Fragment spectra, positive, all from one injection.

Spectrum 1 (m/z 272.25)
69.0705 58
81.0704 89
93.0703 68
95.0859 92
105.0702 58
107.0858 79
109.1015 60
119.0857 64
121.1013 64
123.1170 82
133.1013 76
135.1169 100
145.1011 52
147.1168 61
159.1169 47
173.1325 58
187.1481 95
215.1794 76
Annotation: Low-mass fragments fit 69.0705 C5H9+. Formula: undetermined. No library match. Observed at 7.3 min.

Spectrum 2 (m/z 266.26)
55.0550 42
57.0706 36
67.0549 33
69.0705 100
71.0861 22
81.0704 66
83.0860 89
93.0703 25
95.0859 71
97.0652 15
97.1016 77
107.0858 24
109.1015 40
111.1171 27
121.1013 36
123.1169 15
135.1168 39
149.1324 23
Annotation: Low-mass fragments fit 149.1324 C11H17+, 135.1168 C10H15+, 123.1169 C9H15+, 111.1171 C8H15+, 109.1015 C8H13+, 107.0858 C8H11+, 97.1016 C7H13+, 95.0859 C7H11+, 93.0703 C7H9+, 83.0860 C6H11+, 81.0704 C6H9+, 71.0861 C5H11+, 69.0705 C5H9+. Formula: undetermined. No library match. Observed at 7.3 min.

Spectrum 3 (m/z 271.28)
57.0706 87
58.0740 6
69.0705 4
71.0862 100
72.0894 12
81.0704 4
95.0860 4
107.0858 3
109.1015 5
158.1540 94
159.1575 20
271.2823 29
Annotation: Low-mass fragments fit 71.0862 C5H11+. Formula: undetermined. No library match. Observed at 7.3 min.

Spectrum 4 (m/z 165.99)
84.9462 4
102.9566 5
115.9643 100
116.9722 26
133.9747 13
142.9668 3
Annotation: Likely inorganic or metal-containing ion. (p = 0.80). Observed at 7.2 min.

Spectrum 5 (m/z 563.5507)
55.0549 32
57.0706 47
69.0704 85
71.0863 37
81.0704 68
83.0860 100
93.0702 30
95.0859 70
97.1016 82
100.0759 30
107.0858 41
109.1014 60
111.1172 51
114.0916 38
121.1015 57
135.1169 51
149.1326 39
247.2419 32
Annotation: Low-mass fragments fit 149.1326 C11H17+, 135.1169 C10H15+, 114.0916 C6H12NO+, 111.1172 C8H15+, 109.1014 C8H13+, 107.0858 C8H11+, 100.0759 C5H10NO+, 97.1016 C7H13+, 95.0859 C7H11+, 93.0702 C7H9+, 83.0860 C6H11+, 81.0704 C6H9+, 69.0704 C5H9+. Formula: undetermined. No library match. Observed at 7.3 min.

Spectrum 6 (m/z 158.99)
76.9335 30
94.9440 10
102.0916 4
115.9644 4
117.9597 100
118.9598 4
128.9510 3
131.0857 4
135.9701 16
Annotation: Likely inorganic or metal-containing ion. (p = 0.80). Observed at 7.2 min.

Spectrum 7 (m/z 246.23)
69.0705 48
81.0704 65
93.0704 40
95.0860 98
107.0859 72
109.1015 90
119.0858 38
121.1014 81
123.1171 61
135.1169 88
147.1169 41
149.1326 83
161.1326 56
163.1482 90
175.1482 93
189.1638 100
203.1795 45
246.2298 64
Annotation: Formula: undetermined. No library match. Observed at 7.3 min.

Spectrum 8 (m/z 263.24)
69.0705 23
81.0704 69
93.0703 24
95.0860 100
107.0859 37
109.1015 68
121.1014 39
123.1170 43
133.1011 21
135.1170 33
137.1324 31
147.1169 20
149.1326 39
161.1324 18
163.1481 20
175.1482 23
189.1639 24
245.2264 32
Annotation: Formula: undetermined. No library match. Observed at 7.3 min.

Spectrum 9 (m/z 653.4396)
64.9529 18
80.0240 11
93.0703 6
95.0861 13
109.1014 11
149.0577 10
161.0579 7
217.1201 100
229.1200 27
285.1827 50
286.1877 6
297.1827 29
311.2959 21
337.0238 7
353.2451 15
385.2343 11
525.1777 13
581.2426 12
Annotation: Low-mass fragments fit 109.1014 C8H13+, 95.0861 C7H11+, 93.0703 C7H9+, 80.0240 C3H2N3+. Formula: undetermined. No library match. Observed at 7.3 min.

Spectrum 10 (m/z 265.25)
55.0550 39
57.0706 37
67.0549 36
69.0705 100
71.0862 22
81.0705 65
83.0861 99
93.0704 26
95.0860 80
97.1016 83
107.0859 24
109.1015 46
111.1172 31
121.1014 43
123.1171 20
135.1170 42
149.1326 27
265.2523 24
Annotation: Low-mass fragments fit 71.0862 C5H11+. Formula: undetermined. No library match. Observed at 7.3 min.

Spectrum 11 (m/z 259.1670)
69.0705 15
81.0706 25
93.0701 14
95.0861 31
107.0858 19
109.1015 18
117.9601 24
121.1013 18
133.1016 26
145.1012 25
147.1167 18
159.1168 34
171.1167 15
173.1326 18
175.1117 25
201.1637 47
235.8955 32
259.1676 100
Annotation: Low-mass fragments fit 147.1167 C11H15+, 133.1016 C10H13+, 109.1015 C8H13+, 107.0858 C8H11+, 95.0861 C7H11+, 93.0701 C7H9+, 69.0705 C5H9+. Formula: undetermined. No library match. Observed at 7.3 min.

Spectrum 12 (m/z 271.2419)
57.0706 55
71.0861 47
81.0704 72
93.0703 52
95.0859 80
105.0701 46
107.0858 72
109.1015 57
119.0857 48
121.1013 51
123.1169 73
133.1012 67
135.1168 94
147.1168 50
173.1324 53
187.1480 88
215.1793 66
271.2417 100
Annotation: Low-mass fragments fit 173.1324 C13H17+, 147.1168 C11H15+, 135.1168 C10H15+, 133.1012 C10H13+, 123.1169 C9H15+, 119.0857 C9H11+, 109.1015 C8H13+, 107.0858 C8H11+, 105.0701 C8H9+, 95.0859 C7H11+, 93.0703 C7H9+, 81.0704 C6H9+, 71.0861 C5H11+. Formula: undetermined. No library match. Observed at 7.3 min.

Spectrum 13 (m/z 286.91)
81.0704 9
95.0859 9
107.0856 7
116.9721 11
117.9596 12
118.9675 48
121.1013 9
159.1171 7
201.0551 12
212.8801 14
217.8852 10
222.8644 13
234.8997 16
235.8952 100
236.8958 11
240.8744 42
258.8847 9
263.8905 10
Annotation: Likely inorganic or metal-containing ion. (p = 0.80). Observed at 7.2 min.

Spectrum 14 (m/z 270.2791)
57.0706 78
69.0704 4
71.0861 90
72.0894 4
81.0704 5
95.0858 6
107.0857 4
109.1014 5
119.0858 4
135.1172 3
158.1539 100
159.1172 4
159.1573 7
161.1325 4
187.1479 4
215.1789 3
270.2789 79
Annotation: Low-mass fragments fit 158.1539 C9H20NO+, 71.0861 C5H11+. Formula: undetermined. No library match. Observed at 7.2 min.

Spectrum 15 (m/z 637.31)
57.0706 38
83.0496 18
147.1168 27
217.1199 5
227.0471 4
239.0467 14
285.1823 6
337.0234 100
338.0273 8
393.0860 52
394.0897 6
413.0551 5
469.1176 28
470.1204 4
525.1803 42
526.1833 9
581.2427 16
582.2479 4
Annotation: Low-mass fragments fit 147.1168 C11H15+, 83.0496 C5H7O+. Formula: undetermined. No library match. Observed at 7.2 min.

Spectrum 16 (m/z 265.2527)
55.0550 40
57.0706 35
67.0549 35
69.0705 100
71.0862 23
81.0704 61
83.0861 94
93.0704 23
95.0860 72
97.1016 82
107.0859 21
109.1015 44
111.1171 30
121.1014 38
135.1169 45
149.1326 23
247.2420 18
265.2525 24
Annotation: Low-mass fragments fit 149.1326 C11H17+, 135.1169 C10H15+, 111.1171 C8H15+, 109.1015 C8H13+, 107.0859 C8H11+, 97.1016 C7H13+, 95.0860 C7H11+, 93.0704 C7H9+, 83.0861 C6H11+, 81.0704 C6H9+, 71.0862 C5H11+. Formula: undetermined. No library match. Observed at 7.3 min.

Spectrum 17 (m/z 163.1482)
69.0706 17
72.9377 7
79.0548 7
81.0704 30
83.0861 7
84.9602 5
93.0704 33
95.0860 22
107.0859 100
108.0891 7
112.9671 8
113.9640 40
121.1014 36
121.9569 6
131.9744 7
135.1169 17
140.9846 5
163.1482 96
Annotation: Low-mass fragments fit 135.1169 C10H15+, 107.0859 C8H11+, 95.0860 C7H11+, 93.0704 C7H9+, 83.0861 C6H11+, 81.0704 C6H9+, 79.0548 C6H7+. Formula: undetermined. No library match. Observed at 7.3 min.

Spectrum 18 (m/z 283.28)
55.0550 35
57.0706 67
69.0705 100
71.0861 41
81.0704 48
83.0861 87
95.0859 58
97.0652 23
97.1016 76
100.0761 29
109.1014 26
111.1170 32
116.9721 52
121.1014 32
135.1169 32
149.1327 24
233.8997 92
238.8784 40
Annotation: Low-mass fragments fit 83.0861 C6H11+, 81.0704 C6H9+, 71.0861 C5H11+, 69.0705 C5H9+. Formula: undetermined. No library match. Observed at 7.2 min.

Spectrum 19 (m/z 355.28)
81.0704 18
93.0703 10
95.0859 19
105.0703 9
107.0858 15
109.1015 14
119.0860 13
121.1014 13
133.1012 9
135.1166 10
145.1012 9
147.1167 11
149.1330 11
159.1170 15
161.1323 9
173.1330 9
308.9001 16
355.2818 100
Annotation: Low-mass fragments fit 149.1330 C11H17+, 147.1167 C11H15+, 145.1012 C11H13+, 135.1166 C10H15+, 133.1012 C10H13+, 119.0860 C9H11+, 109.1015 C8H13+, 107.0858 C8H11+, 105.0703 C8H9+, 95.0859 C7H11+, 93.0703 C7H9+, 81.0704 C6H9+. Formula: undetermined. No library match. Observed at 7.2 min.

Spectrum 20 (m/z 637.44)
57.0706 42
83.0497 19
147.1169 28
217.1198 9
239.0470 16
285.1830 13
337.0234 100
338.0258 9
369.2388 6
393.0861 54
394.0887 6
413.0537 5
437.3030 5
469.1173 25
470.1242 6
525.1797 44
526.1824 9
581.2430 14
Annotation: Low-mass fragments fit 147.1169 C11H15+, 83.0497 C5H7O+. Formula: undetermined. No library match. Observed at 7.2 min.

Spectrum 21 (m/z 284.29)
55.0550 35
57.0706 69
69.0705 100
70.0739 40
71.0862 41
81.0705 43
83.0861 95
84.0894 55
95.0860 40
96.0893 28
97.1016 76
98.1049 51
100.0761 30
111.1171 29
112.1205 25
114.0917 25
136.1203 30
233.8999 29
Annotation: Low-mass fragments fit 83.0861 C6H11+, 81.0705 C6H9+. Formula: undetermined. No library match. Observed at 7.3 min.

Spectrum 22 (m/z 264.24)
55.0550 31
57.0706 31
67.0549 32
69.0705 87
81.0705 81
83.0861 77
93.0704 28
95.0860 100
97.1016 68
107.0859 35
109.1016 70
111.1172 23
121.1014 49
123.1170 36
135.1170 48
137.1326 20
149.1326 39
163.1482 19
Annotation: The ion is C18H31O+. What was isolated is the M+1 isotope of that ion. (p = 0.98). Observed at 7.3 min.

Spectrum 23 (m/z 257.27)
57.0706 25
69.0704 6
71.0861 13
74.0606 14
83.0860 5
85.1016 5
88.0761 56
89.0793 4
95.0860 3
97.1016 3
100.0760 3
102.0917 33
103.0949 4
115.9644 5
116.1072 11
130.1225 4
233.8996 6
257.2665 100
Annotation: Formula: undetermined. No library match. Observed at 7.2 min.

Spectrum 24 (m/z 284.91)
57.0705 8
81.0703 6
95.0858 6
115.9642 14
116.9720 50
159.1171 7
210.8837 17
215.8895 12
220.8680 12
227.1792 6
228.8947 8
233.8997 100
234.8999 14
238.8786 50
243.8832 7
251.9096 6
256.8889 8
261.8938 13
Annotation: Likely inorganic or metal-containing ion. (p = 0.80). Observed at 7.2 min.

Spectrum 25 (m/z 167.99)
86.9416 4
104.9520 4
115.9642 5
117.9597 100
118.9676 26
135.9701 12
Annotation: Likely inorganic or metal-containing ion. (p = 0.80). Observed at 7.2 min.

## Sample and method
Sample origin: Euphorbiaceae
Mass spectrometer: Q-Exactive Plus
Preparation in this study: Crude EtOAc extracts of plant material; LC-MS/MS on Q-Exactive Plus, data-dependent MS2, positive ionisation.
Method: Q-Exactive Plus, ddMS2, positive mode
Material: plant crude extract
Extract: ethyl acetate
Setting: New Caledonia
Title: New Caledonian Euphorbiaceae part2
